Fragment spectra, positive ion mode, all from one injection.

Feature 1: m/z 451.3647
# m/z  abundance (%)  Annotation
89.0599  100
133.0860  59
177.1124  14
239.1491  3
283.1756  21  C12H27O7+ (loss of C12H24)
Result: Tentatively Hexaethylene glycol monododecyl ether, CCCCCCCCCCCCOCCOCCOCCOCCOCCOCCO or a related isomer (C24H50O7, [M+H]+). Likely class: Organooxygen compounds. tR 339 s.
Chance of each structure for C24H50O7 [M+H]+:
- Hexaethylene glycol monododecyl ether, CCCCCCCCCCCCOCCOCCOCCOCCOCCOCCO 0.55
- not listed 0.45

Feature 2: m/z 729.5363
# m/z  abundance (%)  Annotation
87.0442  11  C4H7O2+
89.0599  100  C4H9O2+
131.0704  4  C6H11O3+
133.0860  62  C6H13O3+
177.1123  16  C8H17O4+
Result: Tentative composition C37H77O13+. Likely class: Organooxygen compounds. tR 354 s.

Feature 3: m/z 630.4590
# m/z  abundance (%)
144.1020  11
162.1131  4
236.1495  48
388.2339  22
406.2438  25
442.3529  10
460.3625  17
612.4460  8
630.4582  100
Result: Candidate ion formulas, none certain: C34H64NO9+ (94% of fragment height). The first would be C34H63NO9 as [M+H]+. If C34H64NO9+: main product ions: 612.4460 C34H62NO8+, 460.3625 C25H50NO6+, 442.3529 C25H48NO5+, 406.2438 C19H36NO8+, 388.2339 C19H34NO7+, 236.1495 C10H22NO5+, 162.1131 C7H16NO3+, 144.1020 C7H14NO2+. tR 342 s.

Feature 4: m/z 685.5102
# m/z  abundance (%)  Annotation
87.0442  9  C4H7O2+
89.0598  100  C4H9O2+
131.0705  3
133.0860  62  C6H13O3+
177.1122  16  C8H17O4+
Result: Tentative composition C35H73O12+. This ion alone may not settle the call. tR 357 s.

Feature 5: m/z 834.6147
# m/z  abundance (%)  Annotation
87.0442  15  C4H7O2+
89.0598  100  C4H9O2+
131.0704  4  C6H11O3+
133.0860  63  C6H13O3+
175.0964  3
177.1122  19  C8H17O4+
635.3846  5  C28H59O15+ (loss of C13H29N)
Result: Tentatively CCCCCCCCCCCCCOCCOCCOCCOCCOCCOCCOCCOCCOCCOCCOCCOCCOCCOCCO or a related isomer (C41H84O15, [M+NH4]+). tR 350 s.
Chance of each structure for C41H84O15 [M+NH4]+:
- CCCCCCCCCCCCCOCCOCCOCCOCCOCCOCCOCCOCCOCCOCCOCCOCCOCCOCCO 0.68
- not listed 0.32

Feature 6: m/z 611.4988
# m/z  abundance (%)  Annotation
84.0810  37  C5H10N+
116.0705  20  C5H10NO2+
129.1023  98  C6H13N2O+
147.1129  8  C6H15N2O2+
173.0926  7  C7H13N2O3+
401.3514  9
406.3328  8  C25H44NO3+
419.3632  19  C26H47N2O2+ (loss of C9H20O4)
437.3736  22  C26H49N2O3+ (loss of C9H18O3)
611.5007  100  C35H67N2O6+ (precursor)
Result: Tentative composition C35H67N2O6+. tR 357 s.

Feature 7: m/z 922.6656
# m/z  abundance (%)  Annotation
87.0442  20  C4H7O2+
89.0599  100  C4H9O2+
131.0700  4  C6H11O3+
133.0861  56  C6H13O3+
175.0970  3
177.1125  14  C8H17O4+
Result: Tentatively CCCCCCCCCCCCCOCCOCCOCCOCCOCCOCCOCCOCCOCCOCCOCCOCCOCCOCCOCCOCCO or a related isomer (C45H92O17, [M+NH4]+). Likely class: Organooxygen compounds. tR 344 s.
Chance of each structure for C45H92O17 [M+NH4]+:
- CCCCCCCCCCCCCOCCOCCOCCOCCOCCOCCOCCOCCOCCOCCOCCOCCOCCOCCOCCOCCO 0.41
- CC(C)CCCCCCCCCCOCCOCCOCCOCCOCCOCCOCCOCCOCCOCCOCCOCCOCCOCCOCCOCCO 0.03
- not listed 0.56

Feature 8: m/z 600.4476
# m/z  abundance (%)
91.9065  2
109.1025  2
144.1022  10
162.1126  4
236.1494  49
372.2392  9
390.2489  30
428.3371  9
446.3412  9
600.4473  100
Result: Candidate ion formulas, none certain: C33H62NO8+ (66% of fragment height). If C33H62NO8+: fragment formulas: 428.3371 C24H46NO5+, 390.2489 C19H36NO7+, 372.2392 C19H34NO6+, 236.1494 C10H22NO5+, 162.1126 C7H16NO3+, 144.1022 C7H14NO2+. tR 355 s.

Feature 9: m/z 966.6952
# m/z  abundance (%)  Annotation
87.0442  23  C4H7O2+
89.0599  100  C4H9O2+
91.9036  4
117.0911  3
131.0705  6  C6H11O3+
133.0860  59  C6H13O3+
175.0967  3
177.1123  18  C8H17O4+
Result: Tentatively CCCCCCCCCCCCCOCCOCCOCCOCCOCCOCCOCCOCCOCCOCCOCCOCCOCCOCCOCCOCCOCCO or a related isomer (C47H96O18, [M+NH4]+). tR 343 s.
Chance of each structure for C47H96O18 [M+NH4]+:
- CCCCCCCCCCCCCOCCOCCOCCOCCOCCOCCOCCOCCOCCOCCOCCOCCOCCOCCOCCOCCOCCO 0.30
- CC(C)CCCCCCCCCCOCCOCCOCCOCCOCCOCCOCCOCCOCCOCCOCCOCCOCCOCCOCCOCCOCCO 0.11
- not listed 0.59

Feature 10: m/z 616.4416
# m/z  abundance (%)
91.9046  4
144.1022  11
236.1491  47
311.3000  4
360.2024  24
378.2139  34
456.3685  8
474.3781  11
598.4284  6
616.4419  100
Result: Candidate ion formulas, none certain: C33H62NO9+ (75% of fragment height). The first would be C33H61NO9 as [M+H]+. If C33H62NO9+: assigned ions: 474.3781 C26H52NO6+, 456.3685 C26H50NO5+, 378.2139 C17H32NO8+, 360.2024 C17H30NO7+, 236.1491 C10H22NO5+, 144.1022 C7H14NO2+. tR 341 s.

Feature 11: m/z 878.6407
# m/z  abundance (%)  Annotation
87.0442  17  C4H7O2+
89.0598  100  C4H9O2+
131.0703  6  C6H11O3+
133.0859  67  C6H13O3+
175.0966  3
177.1122  18  C8H17O4+
679.4123  4
Result: Tentative composition C43H92NO16+. tR 348 s.
Chance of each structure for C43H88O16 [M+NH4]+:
- CCCCCCCCCCCCCOCCOCCOCCOCCOCCOCCOCCOCCOCCOCCOCCOCCOCCOCCOCCO 0.34
- not listed 0.66

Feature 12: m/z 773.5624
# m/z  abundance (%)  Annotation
87.0442  13  C4H7O2+
89.0599  100  C4H9O2+
131.0704  5  C6H11O3+
133.0860  69  C6H13O3+
175.0969  4
177.1125  15  C8H17O4+
Result: Tentative composition C39H81O14+. This ion alone may not settle the call. tR 353 s.

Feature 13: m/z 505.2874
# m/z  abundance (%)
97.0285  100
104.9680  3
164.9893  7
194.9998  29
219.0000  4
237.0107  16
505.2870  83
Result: By mass alone: 97.0285 C5H5O2+. Candidate ion formulas, none certain: C22H41N4O9+ (86% of fragment height). tR 347 s.

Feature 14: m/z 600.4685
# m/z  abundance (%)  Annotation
87.0442  6  C4H7O2+
89.0599  100  C4H9O2+
133.0860  73  C6H13O3+
177.1123  22  C8H17O4+
221.1387  4
415.2543  23  C18H39O10+ (loss of C12H27N)
Result: [M+NH4]+ of C30H62O10; probably Polidocanol, CCCCCCCCCCCCOCCOCCOCCOCCOCCOCCOCCOCCOCCO or a near isomer. Likely class: Organooxygen compounds. tR 333 s.
Chance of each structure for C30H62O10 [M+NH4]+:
- Polidocanol, CCCCCCCCCCCCOCCOCCOCCOCCOCCOCCOCCOCCOCCO 0.86
- not listed 0.14

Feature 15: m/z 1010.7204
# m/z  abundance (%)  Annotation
87.0443  22  C4H7O2+
89.0599  100  C4H9O2+
91.9042  4
119.0844  3
131.0700  7  C6H11O3+
133.0861  61  C6H13O3+
175.0961  4
177.1120  13  C8H17O4+
244.2601  4
327.2014  4
Result: Tentative composition C49H104NO19+. tR 343 s.
Chance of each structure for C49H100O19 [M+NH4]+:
- CCCCCCCCCCCCCOCCOCCOCCOCCOCCOCCOCCOCCOCCOCCOCCOCCOCCOCCOCCOCCOCCOCCO 0.38
- CC(C)CCCCCCCCCCOCCOCCOCCOCCOCCOCCOCCOCCOCCOCCOCCOCCOCCOCCOCCOCCOCCOCCO 0.11
- not listed 0.51

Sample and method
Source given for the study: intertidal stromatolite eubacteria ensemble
MS platform: Q Exactive
Preparation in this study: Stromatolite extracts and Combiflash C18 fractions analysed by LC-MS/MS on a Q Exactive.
Setting: intertidal pool
Project: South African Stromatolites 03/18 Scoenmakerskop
